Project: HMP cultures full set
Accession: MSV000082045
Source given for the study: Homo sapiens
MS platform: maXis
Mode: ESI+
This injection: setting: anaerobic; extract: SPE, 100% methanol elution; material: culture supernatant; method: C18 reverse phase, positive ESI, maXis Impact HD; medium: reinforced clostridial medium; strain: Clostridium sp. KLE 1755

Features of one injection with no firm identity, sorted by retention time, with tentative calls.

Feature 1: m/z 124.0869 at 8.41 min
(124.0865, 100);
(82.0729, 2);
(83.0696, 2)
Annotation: Best ion formula, uncertain: C6H10N3+. This scan alone may not settle the call.

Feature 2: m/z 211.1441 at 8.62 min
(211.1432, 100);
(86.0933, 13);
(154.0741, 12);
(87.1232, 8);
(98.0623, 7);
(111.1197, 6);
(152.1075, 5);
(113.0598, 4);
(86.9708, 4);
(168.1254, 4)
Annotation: C11H19N2O2+; most likely C11H18N2O2 as [M+H]+. No structure assigned.

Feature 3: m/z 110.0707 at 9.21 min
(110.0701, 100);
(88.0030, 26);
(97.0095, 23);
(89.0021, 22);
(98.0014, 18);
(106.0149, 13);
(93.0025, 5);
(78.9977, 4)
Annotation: Best ion formula, uncertain: C5H8N3+. This scan alone may not settle the call.

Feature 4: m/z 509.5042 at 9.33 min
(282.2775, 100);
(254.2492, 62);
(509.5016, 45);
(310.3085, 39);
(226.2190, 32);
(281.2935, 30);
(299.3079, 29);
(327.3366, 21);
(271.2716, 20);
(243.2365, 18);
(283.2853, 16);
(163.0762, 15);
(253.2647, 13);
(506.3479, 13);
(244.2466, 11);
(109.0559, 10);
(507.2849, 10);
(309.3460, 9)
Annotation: C32H65N2O2+; most likely C32H64N2O2 as [M+H]+. No structure assigned. Class: Fatty Acyls.
Annotated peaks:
m/z 509.5016 C32H65N2O2+ precursor
m/z 327.3366 C20H43N2O+
m/z 310.3085 C20H40NO+
m/z 282.2775 C18H36NO+
m/z 281.2935 C18H37N2+
m/z 271.2716 C16H35N2O+
m/z 254.2492 C16H32NO+
m/z 253.2647 C16H33N2+
Ranked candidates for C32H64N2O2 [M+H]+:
N-[2-(tetradecanoylamino)ethyl]hexadecanamide, CCCCCCCCCCCCCCCC(=O)NCCNC(=O)CCCCCCCCCCCCC 0.50
none of these 0.50

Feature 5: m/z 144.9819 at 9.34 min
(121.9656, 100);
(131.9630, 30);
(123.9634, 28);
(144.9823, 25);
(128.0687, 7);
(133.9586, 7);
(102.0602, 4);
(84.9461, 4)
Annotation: Likely inorganic or metal-containing ion.

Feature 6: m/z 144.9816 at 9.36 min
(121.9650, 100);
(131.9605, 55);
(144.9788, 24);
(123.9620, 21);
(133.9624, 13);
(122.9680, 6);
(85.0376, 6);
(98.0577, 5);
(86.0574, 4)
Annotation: Likely inorganic or metal-containing ion.

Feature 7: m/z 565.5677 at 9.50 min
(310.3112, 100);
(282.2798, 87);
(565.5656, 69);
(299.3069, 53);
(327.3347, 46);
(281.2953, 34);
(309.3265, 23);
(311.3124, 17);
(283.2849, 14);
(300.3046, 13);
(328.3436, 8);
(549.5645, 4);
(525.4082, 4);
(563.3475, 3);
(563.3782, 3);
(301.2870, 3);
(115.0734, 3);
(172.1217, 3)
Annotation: Likely N-[2-(hexadecanoylamino)ethyl]octadecanamide, CCCCCCCCCCCCCCCCCC(=O)NCCNC(=O)CCCCCCCCCCCCCCC or a close isomer (C36H72N2O2, [M+H]+).
Annotated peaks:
m/z 565.5656 C36H73N2O2+ precursor
m/z 327.3347 C20H43N2O+
m/z 310.3112 C20H40NO+
m/z 309.3265 C20H41N2+
m/z 299.3069 C18H39N2O+
m/z 282.2798 C18H36NO+
m/z 281.2953 C18H37N2+
Ranked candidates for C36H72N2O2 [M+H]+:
N-[2-(hexadecanoylamino)ethyl]octadecanamide, CCCCCCCCCCCCCCCCCC(=O)NCCNC(=O)CCCCCCCCCCCCCCC 0.72
none of these 0.28

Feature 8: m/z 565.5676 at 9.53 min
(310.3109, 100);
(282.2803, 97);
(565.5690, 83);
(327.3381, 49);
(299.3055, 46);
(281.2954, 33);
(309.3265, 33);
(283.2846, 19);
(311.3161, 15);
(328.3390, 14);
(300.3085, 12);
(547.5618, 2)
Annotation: Likely N-[2-(hexadecanoylamino)ethyl]octadecanamide, CCCCCCCCCCCCCCCCCC(=O)NCCNC(=O)CCCCCCCCCCCCCCC or a close isomer (C36H72N2O2, [M+H]+). Class: Fatty Acyls.
Annotated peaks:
m/z 565.5690 C36H73N2O2+ precursor
m/z 327.3381 C20H43N2O+
m/z 310.3109 C20H40NO+
m/z 309.3265 C20H41N2+
m/z 299.3055 C18H39N2O+
m/z 282.2803 C18H36NO+
m/z 281.2954 C18H37N2+
Ranked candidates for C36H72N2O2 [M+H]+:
N-[2-(hexadecanoylamino)ethyl]octadecanamide, CCCCCCCCCCCCCCCCCC(=O)NCCNC(=O)CCCCCCCCCCCCCCC 0.73
none of these 0.27

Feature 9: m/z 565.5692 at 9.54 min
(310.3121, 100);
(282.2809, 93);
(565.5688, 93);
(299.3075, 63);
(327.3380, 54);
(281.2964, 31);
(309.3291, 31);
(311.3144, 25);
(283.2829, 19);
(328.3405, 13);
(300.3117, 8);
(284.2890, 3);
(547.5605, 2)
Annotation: The ion is C36H73N2O2+. This scan alone may not settle the call.

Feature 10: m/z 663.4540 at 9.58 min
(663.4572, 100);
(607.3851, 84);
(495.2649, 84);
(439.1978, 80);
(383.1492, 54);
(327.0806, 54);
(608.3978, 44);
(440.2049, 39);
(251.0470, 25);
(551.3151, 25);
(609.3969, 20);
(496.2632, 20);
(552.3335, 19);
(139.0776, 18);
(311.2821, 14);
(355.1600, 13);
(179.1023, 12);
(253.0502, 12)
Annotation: C42H64O4P+; most likely C42H63O4P as [M+H]+. No structure assigned.

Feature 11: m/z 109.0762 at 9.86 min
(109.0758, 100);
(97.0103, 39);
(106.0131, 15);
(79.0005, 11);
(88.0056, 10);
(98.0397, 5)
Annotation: C6H9N2+; most likely C6H8N2 as [M+H]+. No structure assigned.

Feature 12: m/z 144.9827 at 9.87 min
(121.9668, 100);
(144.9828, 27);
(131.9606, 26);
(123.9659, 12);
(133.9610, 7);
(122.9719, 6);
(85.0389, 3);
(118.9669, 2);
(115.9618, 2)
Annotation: Likely inorganic or metal-containing ion.

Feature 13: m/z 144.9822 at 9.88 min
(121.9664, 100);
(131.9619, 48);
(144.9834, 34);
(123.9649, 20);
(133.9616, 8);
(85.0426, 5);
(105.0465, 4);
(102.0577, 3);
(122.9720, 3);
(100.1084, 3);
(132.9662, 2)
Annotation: Likely inorganic or metal-containing ion.

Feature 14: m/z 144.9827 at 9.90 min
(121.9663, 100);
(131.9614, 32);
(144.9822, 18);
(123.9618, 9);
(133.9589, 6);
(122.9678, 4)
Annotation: Best ion formula, uncertain: C5H2N2NaS+. This scan alone may not settle the call. Some main peaks are unassigned, so the spectrum may be mixed.

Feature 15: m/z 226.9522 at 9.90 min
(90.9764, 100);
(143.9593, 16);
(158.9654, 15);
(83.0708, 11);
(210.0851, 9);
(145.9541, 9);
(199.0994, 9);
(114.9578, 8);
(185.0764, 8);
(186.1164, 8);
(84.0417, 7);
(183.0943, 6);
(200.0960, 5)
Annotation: Probably not a sample metabolite as such: salt cluster ion, C3HO4F3Na3+.

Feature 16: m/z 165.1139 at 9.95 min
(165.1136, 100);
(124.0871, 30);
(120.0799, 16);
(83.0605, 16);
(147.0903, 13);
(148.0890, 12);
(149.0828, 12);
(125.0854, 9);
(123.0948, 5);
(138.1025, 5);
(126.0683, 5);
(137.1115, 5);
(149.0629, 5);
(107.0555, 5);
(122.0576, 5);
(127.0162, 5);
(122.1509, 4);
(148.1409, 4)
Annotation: The ion is C8H13N4+. This scan alone may not settle the call.

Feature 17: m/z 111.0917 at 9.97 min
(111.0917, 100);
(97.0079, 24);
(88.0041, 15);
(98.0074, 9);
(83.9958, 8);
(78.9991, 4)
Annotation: Best ion formula, uncertain: C6H11N2+.

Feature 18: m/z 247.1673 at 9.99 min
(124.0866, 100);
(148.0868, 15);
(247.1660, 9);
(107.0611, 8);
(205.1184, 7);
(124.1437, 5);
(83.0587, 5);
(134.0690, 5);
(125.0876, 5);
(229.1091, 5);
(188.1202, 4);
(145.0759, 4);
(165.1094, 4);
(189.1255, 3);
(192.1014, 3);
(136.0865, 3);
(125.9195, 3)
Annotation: Best ion formula, uncertain: C12H19N6+.
Annotated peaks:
m/z 247.1660 C12H19N6+ precursor
m/z 205.1184 C9H13N6+ loss of C3H6
m/z 148.0868 C8H10N3+ loss of C4H9N3
m/z 124.0866 C6H10N3+
m/z 107.0611 C6H7N2+

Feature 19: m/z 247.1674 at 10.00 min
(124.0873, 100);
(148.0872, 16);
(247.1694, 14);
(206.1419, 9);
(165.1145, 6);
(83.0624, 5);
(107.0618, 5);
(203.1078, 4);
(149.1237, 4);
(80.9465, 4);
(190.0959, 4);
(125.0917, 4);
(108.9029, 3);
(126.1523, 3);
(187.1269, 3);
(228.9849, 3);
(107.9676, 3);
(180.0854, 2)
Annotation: Best ion formula, uncertain: C12H19N6+. This scan alone may not settle the call.
Annotated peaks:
m/z 148.0872 C8H10N3+ loss of C4H9N3
m/z 124.0873 C6H10N3+

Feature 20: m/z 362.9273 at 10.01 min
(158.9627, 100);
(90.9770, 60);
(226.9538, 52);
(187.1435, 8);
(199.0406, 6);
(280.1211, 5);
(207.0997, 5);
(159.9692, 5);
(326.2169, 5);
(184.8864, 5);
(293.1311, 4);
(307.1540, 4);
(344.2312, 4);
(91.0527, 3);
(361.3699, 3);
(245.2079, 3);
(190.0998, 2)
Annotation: Likely inorganic or metal-containing ion.

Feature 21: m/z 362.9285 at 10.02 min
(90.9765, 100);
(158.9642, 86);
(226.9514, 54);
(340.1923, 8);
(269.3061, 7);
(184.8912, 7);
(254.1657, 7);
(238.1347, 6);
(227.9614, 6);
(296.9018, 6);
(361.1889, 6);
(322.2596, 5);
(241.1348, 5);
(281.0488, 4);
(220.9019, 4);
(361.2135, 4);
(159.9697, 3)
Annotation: Likely inorganic or metal-containing ion.
